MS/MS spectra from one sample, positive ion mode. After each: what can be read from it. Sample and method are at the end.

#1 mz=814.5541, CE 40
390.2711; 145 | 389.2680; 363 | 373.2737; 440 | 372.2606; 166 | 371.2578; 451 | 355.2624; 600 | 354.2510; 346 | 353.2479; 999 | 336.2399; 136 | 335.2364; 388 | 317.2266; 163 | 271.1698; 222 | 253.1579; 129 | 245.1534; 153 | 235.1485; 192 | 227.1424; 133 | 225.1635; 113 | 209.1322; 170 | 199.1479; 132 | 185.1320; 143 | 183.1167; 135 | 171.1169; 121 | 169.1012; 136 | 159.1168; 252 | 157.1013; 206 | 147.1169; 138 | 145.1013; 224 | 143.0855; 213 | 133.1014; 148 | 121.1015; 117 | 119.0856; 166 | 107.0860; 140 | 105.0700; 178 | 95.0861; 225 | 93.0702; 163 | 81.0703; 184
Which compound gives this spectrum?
The ion is C48H77O10+. The selected precursor is its M+1 isotope peak. Estimated probability 0.98. Elutes at 278 s.

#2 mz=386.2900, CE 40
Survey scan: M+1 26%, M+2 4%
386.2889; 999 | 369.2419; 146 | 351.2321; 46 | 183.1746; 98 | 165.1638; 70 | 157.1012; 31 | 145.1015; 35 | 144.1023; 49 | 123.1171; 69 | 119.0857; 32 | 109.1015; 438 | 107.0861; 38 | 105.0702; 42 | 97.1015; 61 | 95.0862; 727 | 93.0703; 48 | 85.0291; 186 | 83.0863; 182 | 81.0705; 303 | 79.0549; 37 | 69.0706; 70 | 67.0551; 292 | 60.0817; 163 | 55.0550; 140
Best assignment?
Tentative formulas, best first: C21H40NO5+ (score 0.86, explains 92%). Under C21H40NO5+: main product ions: 183.1746 C12H23O+, 165.1638 C12H21+, 157.1012 C12H13+, 145.1015 C11H13+, 144.1023 C7H14NO2+, 123.1171 C9H15+, 119.0857 C9H11+, 109.1015 C8H13+, 107.0861 C8H11+, 105.0702 C8H9+, 97.1015 C7H13+, 95.0862 C7H11+, 93.0703 C7H9+, 85.0291 C4H5O2+, 83.0863 C6H11+, 81.0705 C6H9+, 79.0549 C6H7+, 69.0706 C5H9+, 67.0551 C5H7+, 60.0817 C3H10N+, 55.0550 C4H7+. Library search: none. Elutes at 286 s.

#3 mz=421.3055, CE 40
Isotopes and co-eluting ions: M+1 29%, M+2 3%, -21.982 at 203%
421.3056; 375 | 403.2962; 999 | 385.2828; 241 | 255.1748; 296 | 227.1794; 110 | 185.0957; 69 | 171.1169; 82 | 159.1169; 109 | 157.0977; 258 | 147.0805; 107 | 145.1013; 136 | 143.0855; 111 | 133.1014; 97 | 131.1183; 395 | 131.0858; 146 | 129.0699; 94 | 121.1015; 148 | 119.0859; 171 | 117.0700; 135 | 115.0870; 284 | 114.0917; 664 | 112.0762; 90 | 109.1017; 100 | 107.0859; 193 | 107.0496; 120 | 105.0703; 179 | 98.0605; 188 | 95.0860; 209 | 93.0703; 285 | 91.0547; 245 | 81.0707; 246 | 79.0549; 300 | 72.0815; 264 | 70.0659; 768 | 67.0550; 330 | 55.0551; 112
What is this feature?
Neutral losses: H2O to 403.2962. Fragments with one fitting formula: 171.1169 C13H15+, 159.1169 C12H15+, 157.0977 C7H13N2O2+, 145.1013 C11H13+, 143.0855 C11H11+, 133.1014 C10H13+, 131.1183 C6H15N2O+, 131.0858 C10H11+, 129.0699 C10H9+, 121.1015 C9H13+, 119.0859 C9H11+, 117.0700 C9H9+, 115.0870 C5H11N2O+, 114.0917 C6H12NO+, 112.0762 C6H10NO+, 109.1017 C8H13+, 107.0859 C8H11+, 107.0496 C7H7O+, 105.0703 C8H9+, 98.0605 C5H8NO+, 95.0860 C7H11+, 93.0703 C7H9+, 91.0547 C7H7+, 81.0707 C6H9+, 79.0549 C6H7+, 72.0815 C4H10N+, 70.0659 C4H8N+, 67.0550 C5H7+, 55.0551 C4H7+. Commonly read as 91.0547 (benzyl or tropylium), 70.0659 (proline immonium), though other structures fit. Formula: undetermined. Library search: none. Elutes at 274 s.

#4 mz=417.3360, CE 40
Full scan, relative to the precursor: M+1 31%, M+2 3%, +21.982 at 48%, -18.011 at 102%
417.3360; 999 [precursor] | 399.3246; 960 | 381.3149; 687 [C27H41O+ (loss of 2 H2O)] | 363.3049; 98 [C27H39+ (loss of 3 H2O)] | 255.2102; 247 | 253.1955; 149 | 227.1797; 110 [C17H23+] | 213.1645; 175 [C16H21+] | 199.1482; 177 [C15H19+] | 185.1323; 114 [C14H17+] | 173.1326; 191 [C13H17+] | 171.1165; 159 | 167.0703; 193 [C9H11O3+] | 161.1326; 175 [C12H17+] | 159.1165; 311 [C12H15+] | 157.1010; 139 [C12H13+] | 147.1166; 252 [C11H15+] | 145.1016; 372 [C11H13+] | 143.0858; 122 [C11H11+] | 135.1168; 171 [C10H15+] | 133.1016; 239 [C10H13+] | 131.0856; 165 [C10H11+] | 121.1014; 203 [C9H13+] | 119.0858; 255 [C9H11+] | 109.1016; 335 [C8H13+] | 107.0859; 354 [C8H11+] | 105.0702; 300 [C8H9+] | 99.0809; 192 [C6H11O+] | 95.0860; 378 [C7H11+] | 93.0704; 287 [C7H9+] | 91.0548; 135 [C7H7+] | 81.0705; 547 [C6H9+] | 79.0551; 187 [C6H7+] | 69.0705; 201 [C5H9+] | 67.0550; 220 [C5H7+] | 55.0551; 96 [C4H7+]
Identity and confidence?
The ion is C27H45O3+. Estimated probability 1.00. Elutes at 276 s.
Candidates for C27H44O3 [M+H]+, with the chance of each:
0.07 Calcitriol, C=C1C(=CC=C2CCCC3(C)C2CCC3C(C)CCCC(C)(C)O)CC(O)CC1O
0.05 C=C1CCC(O)C(O)C1=CC=C1CCCC2(C)C1CCC2C(C)CCCC(C)(C)O
0.04 Tacalcitol, C=C1C(=CC=C2CCCC3(C)C2CCC3C(C)CCC(O)C(C)C)CC(O)CC1O
0.84 none of these

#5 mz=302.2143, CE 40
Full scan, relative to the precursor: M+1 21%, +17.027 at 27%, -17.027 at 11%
285.1879; 409 | 225.1842; 64 | 207.1746; 536 [C14H23O+ (loss of C2H9NOS)] | 189.1638; 745 [C14H21+] | 180.1021; 283 | 165.1639; 999 [C12H21+] | 163.1483; 105 [C12H19+] | 161.1320; 66 | 151.1120; 64 [C10H15O+] | 147.1166; 142 [C11H15+] | 142.1230; 54 [C8H16NO+] | 137.0966; 90 [C9H13O+] | 135.1169; 76 [C10H15+] | 133.1013; 269 [C10H13+] | 124.0763; 84 [C7H10NO+] | 123.1173; 200 [C9H15+] | 123.0811; 62 [C8H11O+] | 121.1015; 120 [C9H13+] | 119.0858; 237 [C9H11+] | 109.1016; 569 [C8H13+] | 107.0860; 228 [C8H11+] | 105.0703; 171 [C8H9+] | 97.1016; 149 [C7H13+] | 95.0860; 889 [C7H11+] | 93.0704; 213 [C7H9+] | 91.0547; 214 [C7H7+] | 86.0969; 201 [C5H12N+] | 85.0653; 78 [C5H9O+] | 83.0861; 265 [C6H11+] | 81.0705; 902 [C6H9+] | 79.0550; 172 [C6H7+] | 71.0499; 100 [C4H7O+] | 69.0707; 380 [C5H9+] | 67.0550; 595 [C5H7+] | 57.0707; 132 [C4H9+] | 55.0551; 254 [C4H7+]
Annotation?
Best ion formula, uncertain: C16H32NO2S+. Estimated probability 0.81. Elutes at 285 s.

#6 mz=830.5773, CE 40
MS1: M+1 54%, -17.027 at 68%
424.3056; 396 [C24H42NO5+] | 407.2803; 69 [C24H39O5+] | 389.2683; 304 [C24H37O4+] | 372.2609; 58 | 371.2582; 763 [C24H35O3+] | 354.2517; 83 | 353.2483; 999 [C24H33O2+] | 335.2369; 82 [C24H31O+] | 299.2006; 46 [C20H27O2+] | 271.1691; 47 [C18H23O2+] | 259.1691; 46 [C17H23O2+] | 253.1945; 47 | 245.1539; 65 [C16H21O2+] | 211.1479; 56 [C16H19+] | 199.1486; 44 [C15H19+] | 197.1331; 70 [C15H17+] | 185.1326; 51 [C14H17+] | 183.1164; 51 | 171.1167; 45 [C13H15+] | 159.1167; 86 [C12H15+] | 157.1012; 68 [C12H13+] | 145.1013; 84 [C11H13+] | 143.0855; 63 [C11H11+] | 131.0854; 41 [C10H11+] | 107.0858; 54 [C8H11+] | 105.0705; 52 [C8H9+] | 101.0600; 46 [C5H9O2+] | 95.0859; 55 [C7H11+] | 93.0703; 46 [C7H9+] | 81.0705; 47 [C6H9+]
Identity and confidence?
Tentatively CC(CCC(=O)O)C1CCC2C3C(O)C(=O)C4CC(O)CCC4(C)C3CCC12C or a related isomer (C24H38O5, [2M+NH4]+). Class: Steroids and steroid derivatives. Another ion of the same compound would help confirm this. Estimated probability 0.51. Elutes at 291 s.

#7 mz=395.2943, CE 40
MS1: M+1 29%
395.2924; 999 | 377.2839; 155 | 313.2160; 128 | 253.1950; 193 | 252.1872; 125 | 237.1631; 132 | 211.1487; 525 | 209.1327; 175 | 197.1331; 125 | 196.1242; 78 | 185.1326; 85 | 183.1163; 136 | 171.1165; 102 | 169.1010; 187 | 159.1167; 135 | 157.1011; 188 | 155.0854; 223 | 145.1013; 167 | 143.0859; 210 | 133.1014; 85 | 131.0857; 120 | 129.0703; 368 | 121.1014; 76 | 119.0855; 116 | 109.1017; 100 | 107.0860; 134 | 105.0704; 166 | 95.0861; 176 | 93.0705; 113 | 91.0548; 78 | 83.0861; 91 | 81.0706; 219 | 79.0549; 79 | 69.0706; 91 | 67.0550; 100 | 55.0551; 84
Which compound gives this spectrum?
Neutral losses: H2O to 377.2839. Fragments with one fitting formula: 157.1011 C12H13+, 155.0854 C12H11+, 145.1013 C11H13+, 143.0859 C11H11+, 133.1014 C10H13+, 131.0857 C10H11+, 129.0703 C10H9+, 121.1014 C9H13+, 119.0855 C9H11+, 109.1017 C8H13+, 107.0860 C8H11+, 105.0704 C8H9+, 95.0861 C7H11+, 93.0705 C7H9+, 91.0548 C7H7+, 83.0861 C6H11+, 81.0706 C6H9+, 79.0549 C6H7+, 69.0706 C5H9+, 67.0550 C5H7+, 55.0551 C4H7+. Formula: undetermined. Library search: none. Elutes at 291 s.

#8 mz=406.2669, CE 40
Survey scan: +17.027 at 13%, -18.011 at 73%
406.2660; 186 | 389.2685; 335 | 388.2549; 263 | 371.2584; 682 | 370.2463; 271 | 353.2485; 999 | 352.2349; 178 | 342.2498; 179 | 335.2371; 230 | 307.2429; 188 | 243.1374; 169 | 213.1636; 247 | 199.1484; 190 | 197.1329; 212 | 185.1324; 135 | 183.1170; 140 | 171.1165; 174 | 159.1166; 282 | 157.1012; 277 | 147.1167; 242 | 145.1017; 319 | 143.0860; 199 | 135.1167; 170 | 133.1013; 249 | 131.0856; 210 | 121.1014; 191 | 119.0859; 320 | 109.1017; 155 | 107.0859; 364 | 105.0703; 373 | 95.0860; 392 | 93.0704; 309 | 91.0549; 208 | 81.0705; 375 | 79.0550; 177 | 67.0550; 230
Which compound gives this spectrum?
The ion is C24H37O5+. The selected precursor is its M+1 isotope peak. Estimated probability 0.93. Elutes at 289 s.

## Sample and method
Organism: Mus musculus
Instrument: ABI Sciex 5600 TripleTOF
Material: Feces
Treatment: ovariectomy plus saline injection
Sample: sample source: feces; chromatography: Reversed phase; ACQUITY UPLC BEH C18 (100 x 2.1mm,1.7um)
Dataset: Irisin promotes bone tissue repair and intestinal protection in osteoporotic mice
